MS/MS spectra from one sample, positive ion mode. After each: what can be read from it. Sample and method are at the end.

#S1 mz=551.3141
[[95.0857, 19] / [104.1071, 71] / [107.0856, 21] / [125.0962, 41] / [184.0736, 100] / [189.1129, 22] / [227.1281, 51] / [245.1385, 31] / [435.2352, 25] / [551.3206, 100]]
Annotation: Fragments with one fitting formula: 107.0856 C8H11+, 104.1071 C5H14NO+, 95.0857 C7H11+. No formula scored well. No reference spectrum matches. Retention 2.9 min.

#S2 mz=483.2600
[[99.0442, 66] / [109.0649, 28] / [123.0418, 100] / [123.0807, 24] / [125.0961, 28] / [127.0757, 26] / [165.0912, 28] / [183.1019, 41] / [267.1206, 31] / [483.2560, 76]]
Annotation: Fragments with one fitting formula: 127.0757 C7H11O2+, 99.0442 C5H7O2+. No formula scored well. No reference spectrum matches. Retention 3.0 min.

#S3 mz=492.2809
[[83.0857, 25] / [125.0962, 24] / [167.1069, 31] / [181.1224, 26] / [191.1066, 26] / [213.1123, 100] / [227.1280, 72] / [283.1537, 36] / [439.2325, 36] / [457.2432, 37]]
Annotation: Tentative composition C23H42NO10+. Retention 2.9 min.
Peak assignments: 83.0857 = C6H11+ | 167.1069 = C10H15O2+ | 181.1224 = C11H17O2+ | 191.1066 = C12H15O2+ | 213.1123 = C11H17O4+ | 227.1280 = C12H19O4+ | 283.1537 = C15H23O5+ | 439.2325 = C23H35O8+ (loss of 2 H2O + NH3) | 457.2432 = C23H37O9+ (loss of H2O + NH3)

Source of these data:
Source: Homo sapiens
Mass spectrometer: Q Exactive
Extract: ethanol-water (9:1)
Time: day 1
Method: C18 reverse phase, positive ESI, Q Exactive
Material: arm skin swab
Keywords: SEED, untargeted metabolomics, fecal
Repository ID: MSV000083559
